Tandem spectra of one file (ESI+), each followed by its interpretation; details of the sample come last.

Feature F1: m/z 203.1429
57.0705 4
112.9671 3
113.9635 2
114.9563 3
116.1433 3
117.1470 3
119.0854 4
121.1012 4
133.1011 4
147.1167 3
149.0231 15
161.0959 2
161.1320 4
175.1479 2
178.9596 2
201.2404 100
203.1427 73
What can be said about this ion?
Best ion formula, uncertain: C14H19O+. Much of the strong signal is not assigned to this ion. RT 59.9 min.

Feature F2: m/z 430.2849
212.1178 67 C13H14N3+
213.1212 10
219.1739 100 C15H23O+
220.1773 17
430.2841 5 precursor
Annotation?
Best ion formula, uncertain: C28H36N3O+. (p = 0.63). RT 59.9 min.
Structure candidates for C28H35N3O [M+H]+, most likely first: CC(C)(C)c1cc(CNC(=Nc2ccccc2)Nc2ccccc2)cc(C(C)(C)C)c1O (in silico) 0.13; not listed 0.87

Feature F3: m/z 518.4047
55.0549 12 C4H7+
57.0706 30 C4H9+
67.0548 15 C5H7+
69.0705 18 C5H9+
71.0861 22 C5H11+
79.0547 8 C6H7+
81.0703 31 C6H9+
83.0860 31 C6H11+
85.0655 9 C5H9O+
85.1017 14 C6H13+
88.0220 19
89.0603 10
93.0702 15 C7H9+
95.0859 38 C7H11+
97.1015 37 C7H13+
107.0857 20 C8H11+
109.1014 29 C8H13+
119.0856 10 C9H11+
121.1013 17 C9H13+
123.1168 16 C9H15+
125.0961 52 C8H13O+
135.1164 11 C10H15+
171.1016 24 C9H15O3+
189.1117 51 C9H17O4+
212.1179 15
219.1739 16 C15H23O+
227.1273 100 C12H19O4+
228.1314 11
245.1379 41 C12H21O5+
299.0611 17
300.9915 11
309.2784 23 C20H37O2+
313.2732 51 C19H37O3+
314.2773 12
483.3683 25 C28H51O6+ (H2O + NH3 lost)
484.3690 7
Which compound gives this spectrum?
Best ion formula, uncertain: C28H56NO7+. RT 59.9 min.

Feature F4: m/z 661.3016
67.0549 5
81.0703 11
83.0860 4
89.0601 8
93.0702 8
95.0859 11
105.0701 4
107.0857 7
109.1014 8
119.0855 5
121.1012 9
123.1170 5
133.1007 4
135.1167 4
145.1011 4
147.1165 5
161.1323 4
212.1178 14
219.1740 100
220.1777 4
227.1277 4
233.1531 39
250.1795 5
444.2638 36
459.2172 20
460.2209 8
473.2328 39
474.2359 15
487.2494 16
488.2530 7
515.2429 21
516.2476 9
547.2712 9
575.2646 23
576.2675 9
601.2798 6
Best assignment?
By mass alone: 123.1170 C9H15+, 121.1012 C9H13+, 109.1014 C8H13+, 107.0857 C8H11+, 95.0859 C7H11+, 93.0702 C7H9+, 89.0601 C4H9O2+, 81.0703 C6H9+. RT 60.0 min.

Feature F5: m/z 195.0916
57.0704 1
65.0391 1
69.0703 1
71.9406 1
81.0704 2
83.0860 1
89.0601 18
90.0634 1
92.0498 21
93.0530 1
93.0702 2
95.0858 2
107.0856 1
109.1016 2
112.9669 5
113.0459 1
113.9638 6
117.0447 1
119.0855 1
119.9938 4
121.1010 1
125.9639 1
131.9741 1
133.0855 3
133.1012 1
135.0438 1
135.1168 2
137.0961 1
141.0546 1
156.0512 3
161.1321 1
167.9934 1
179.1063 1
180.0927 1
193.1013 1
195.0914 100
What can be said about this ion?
Best ion formula, uncertain: C13H11N2+. Possibly formed in the source. RT 59.9 min.

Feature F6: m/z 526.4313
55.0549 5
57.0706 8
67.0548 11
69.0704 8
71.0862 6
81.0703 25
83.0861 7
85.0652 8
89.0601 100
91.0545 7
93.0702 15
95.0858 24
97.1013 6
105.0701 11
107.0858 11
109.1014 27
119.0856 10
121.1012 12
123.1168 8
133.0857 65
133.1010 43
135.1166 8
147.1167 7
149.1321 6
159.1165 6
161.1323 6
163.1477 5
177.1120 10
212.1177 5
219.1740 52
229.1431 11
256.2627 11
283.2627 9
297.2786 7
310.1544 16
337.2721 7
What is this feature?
By mass alone: 161.1323 C12H17+, 147.1167 C11H15+, 135.1166 C10H15+, 133.1010 C10H13+, 133.0857 C6H13O3+, 123.1168 C9H15+, 121.1012 C9H13+, 119.0856 C9H11+, 109.1014 C8H13+, 107.0858 C8H11+, 105.0701 C8H9+, 97.1013 C7H13+, 95.0858 C7H11+, 93.0702 C7H9+, 91.0545 C7H7+, 89.0601 C4H9O2+, 85.0652 C5H9O+, 83.0861 C6H11+, 81.0703 C6H9+, 69.0704 C5H9+, 67.0548 C5H7+. Commonly read as 133.0857 (polyethylene glycol unit), 89.0601 (polyethylene glycol unit), though other structures fit. RT 59.9 min.

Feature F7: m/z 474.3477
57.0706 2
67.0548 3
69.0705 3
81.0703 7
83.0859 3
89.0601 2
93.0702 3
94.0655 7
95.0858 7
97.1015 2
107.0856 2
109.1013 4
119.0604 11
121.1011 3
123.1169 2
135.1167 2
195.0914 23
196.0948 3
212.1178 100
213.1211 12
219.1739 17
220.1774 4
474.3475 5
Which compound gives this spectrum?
By mass alone: 119.0604 C7H7N2+, 95.0858 C7H11+, 94.0655 C6H8N+, 81.0703 C6H9+. Formula candidates: C31H44N3O+ (75% of fragment height). RT 59.9 min.

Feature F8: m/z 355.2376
57.0706 5 C4H9+
67.0548 3
69.0705 5 C5H9+
71.0861 2
73.0473 10
81.0703 5 C6H9+
83.0860 5 C6H11+
91.0579 10
93.0703 2
94.0654 9 C6H8N+
95.0858 7 C7H11+
97.1015 3
106.0654 4
107.0858 3
109.1014 5 C8H13+
120.0444 2
121.1009 3
123.1169 3
137.0707 6 C7H9N2O+
149.0708 6 C8H9N2O+
219.1739 100 C15H23O+ (C7H8N2O lost)
220.1773 18
234.1847 6 C15H24NO+ (C7H7NO lost)
253.1580 2
285.0091 8
312.3251 12
313.3284 6
What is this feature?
[M+H]+ of C22H30N2O2; a weak lead is 1-[(3,5-ditert-butyl-4-hydroxyphenyl)methyl]-3-phenylurea, CC(C)(C)c1cc(CNC(=O)Nc2ccccc2)cc(C(C)(C)C)c1O or something close to it. (p = 0.51). RT 60.0 min.
Structure candidates for C22H30N2O2 [M+H]+, most likely first: 1-[(3,5-ditert-butyl-4-hydroxyphenyl)methyl]-3-phenylurea, CC(C)(C)c1cc(CNC(=O)Nc2ccccc2)cc(C(C)(C)C)c1O 0.25; not listed 0.75

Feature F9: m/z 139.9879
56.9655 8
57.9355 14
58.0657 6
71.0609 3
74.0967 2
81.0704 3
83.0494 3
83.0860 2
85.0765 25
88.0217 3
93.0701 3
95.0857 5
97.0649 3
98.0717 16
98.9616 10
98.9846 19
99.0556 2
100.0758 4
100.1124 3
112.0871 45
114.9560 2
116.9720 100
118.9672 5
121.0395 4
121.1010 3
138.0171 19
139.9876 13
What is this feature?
Not annotated. RT 59.9 min.

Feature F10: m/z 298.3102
55.0548 1 C4H7+
57.0706 5 C4H9+
62.0605 2 C2H8NO+
67.0548 2 C5H7+
69.0705 2 C5H9+
71.0861 3 C5H11+
81.0704 3 C6H9+
83.0860 2 C6H11+
85.0651 1 C5H9O+
85.1014 1 C6H13+
87.0442 1
88.0219 16
89.0601 2
95.0857 4 C7H11+
97.1012 1 C7H13+
99.0808 2 C6H11O+ (C13H29N lost)
102.0918 3 C5H12NO+ (C14H28 lost)
109.1014 3 C8H13+ (C11H27NO lost)
116.1070 2 C6H14NO+ (C13H26 lost)
119.0854 2
121.1010 2 C9H13+ (C10H27NO lost)
123.1165 1 C9H15+ (C10H25NO lost)
133.0856 1
135.1165 1 C10H15+ (C9H25NO lost)
178.9364 2
212.2006 1 C13H26NO+ (C6H14 lost)
233.8998 5
233.9782 2
235.8948 2
235.9740 1
256.2629 14 C16H34NO+ (C3H6 lost)
257.2664 3
282.2780 1
296.2012 1
296.2949 1
298.3099 100 precursor
Annotation?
C19H40NO+; most likely C19H39NO as [M+H]+. No structure assigned. (p = 0.74). RT 59.9 min.

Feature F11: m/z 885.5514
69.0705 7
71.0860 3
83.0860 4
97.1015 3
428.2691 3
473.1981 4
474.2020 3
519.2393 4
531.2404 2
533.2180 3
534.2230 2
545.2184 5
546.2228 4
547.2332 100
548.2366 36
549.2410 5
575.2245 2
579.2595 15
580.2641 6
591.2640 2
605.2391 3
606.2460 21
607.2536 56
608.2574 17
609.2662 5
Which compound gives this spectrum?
[M+H]+ of C55H72N4O6; a weak lead is Pheophytin-b, C=Cc1c(C)c2cc3nc(c4c5[nH]c(cc6nc(cc1[nH]2)C(C=O)=C6CC)c(C)c5C(=O)C4C(=O)OC)C(CCC(=O)OCC=C(C)CCCC(C)CCCC(C)CCCC(C)C)C3C or something close to it. RT 59.9 min.

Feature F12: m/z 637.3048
57.0706 49 C4H9+
81.0703 9 C6H9+
83.0496 21 C5H7O+
83.0860 4 C6H11+
89.0601 4
91.0543 6 C7H7+
93.0700 5 C7H9+
95.0858 10 C7H11+
105.0701 7 C8H9+
107.0859 5 C8H11+
109.1013 6 C8H13+
119.0854 5 C9H11+
121.1012 6 C9H13+
123.1166 5 C9H15+
133.1007 6 C10H13+
147.1166 46 C11H15+
148.1202 4
161.1322 5 C12H17+
189.1637 5 C14H21+
212.1180 7
219.1739 19 C15H23O+
260.9918 14 C5H11O8P2+
307.1086 6
310.3089 6
337.0230 62 C11H15O8P2+
338.0280 7
363.1718 7 C20H28O4P+
393.0854 100 C15H23O8P2+
394.0886 16
413.0551 7 C17H19O8P2+
449.1476 8
469.1158 9
520.4146 16
525.1804 8 C25H35O8P2+ (C8H16 lost)
581.2380 6
637.3045 84 precursor
Which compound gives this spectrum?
Best ion formula, uncertain: C33H51O8P2+. Another ion of the same compound would help confirm this. (p = 0.71). RT 60.0 min.

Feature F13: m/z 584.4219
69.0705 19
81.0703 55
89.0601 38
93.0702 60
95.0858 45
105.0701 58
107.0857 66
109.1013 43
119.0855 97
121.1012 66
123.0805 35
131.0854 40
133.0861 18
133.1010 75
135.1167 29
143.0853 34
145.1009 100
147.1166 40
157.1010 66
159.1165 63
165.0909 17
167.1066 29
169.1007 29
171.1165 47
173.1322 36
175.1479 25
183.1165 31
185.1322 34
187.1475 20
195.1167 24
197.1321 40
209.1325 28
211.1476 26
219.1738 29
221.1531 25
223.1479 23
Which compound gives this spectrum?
By mass alone: 173.1322 C13H17+, 171.1165 C13H15+, 159.1165 C12H15+, 157.1010 C12H13+, 147.1166 C11H15+, 145.1009 C11H13+, 143.0853 C11H11+, 135.1167 C10H15+, 133.1010 C10H13+, 133.0861 C6H13O3+, 131.0854 C10H11+, 123.0805 C8H11O+, 121.1012 C9H13+, 119.0855 C9H11+, 109.1013 C8H13+, 107.0857 C8H11+, 105.0701 C8H9+, 95.0858 C7H11+, 93.0702 C7H9+, 89.0601 C4H9O2+, 81.0703 C6H9+. Commonly read as 133.0861 (polyethylene glycol unit), 89.0601 (polyethylene glycol unit), though other structures fit. RT 59.9 min.

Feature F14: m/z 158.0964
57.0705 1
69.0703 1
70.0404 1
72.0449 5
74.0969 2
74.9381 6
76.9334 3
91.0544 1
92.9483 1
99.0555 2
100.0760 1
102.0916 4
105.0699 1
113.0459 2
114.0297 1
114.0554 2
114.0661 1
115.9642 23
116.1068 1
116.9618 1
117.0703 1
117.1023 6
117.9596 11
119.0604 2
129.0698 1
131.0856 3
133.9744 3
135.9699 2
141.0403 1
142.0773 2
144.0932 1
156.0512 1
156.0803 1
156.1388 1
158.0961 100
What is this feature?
Best ion formula, uncertain: C11H12N+. The call may need more than this one scan. RT 59.9 min.

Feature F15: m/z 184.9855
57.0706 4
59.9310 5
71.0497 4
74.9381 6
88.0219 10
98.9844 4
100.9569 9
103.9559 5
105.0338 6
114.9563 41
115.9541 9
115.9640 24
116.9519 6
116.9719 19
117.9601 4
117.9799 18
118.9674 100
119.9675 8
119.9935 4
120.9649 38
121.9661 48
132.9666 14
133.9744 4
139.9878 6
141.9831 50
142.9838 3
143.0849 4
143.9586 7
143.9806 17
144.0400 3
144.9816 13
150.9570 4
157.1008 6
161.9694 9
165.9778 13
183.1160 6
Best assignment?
Likely inorganic or metal-containing ion. (p = 0.80). RT 59.9 min.

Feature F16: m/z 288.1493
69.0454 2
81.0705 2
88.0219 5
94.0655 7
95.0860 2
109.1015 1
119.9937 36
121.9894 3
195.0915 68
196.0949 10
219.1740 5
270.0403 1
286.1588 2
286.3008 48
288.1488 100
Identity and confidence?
[M+H]+ of C19H17N3; a weak lead is Triphenylguanidine, c1ccc(N=C(Nc2ccccc2)Nc2ccccc2)cc1 or something close to it. RT 59.9 min.

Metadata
Organism or sample type: Nelumbo nucifera
Mass spectrometer: Q Exactive
Study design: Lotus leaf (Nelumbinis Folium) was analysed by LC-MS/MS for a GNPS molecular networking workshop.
Material: leaf
Method: Q Exactive
Data set: Workshop molecular network
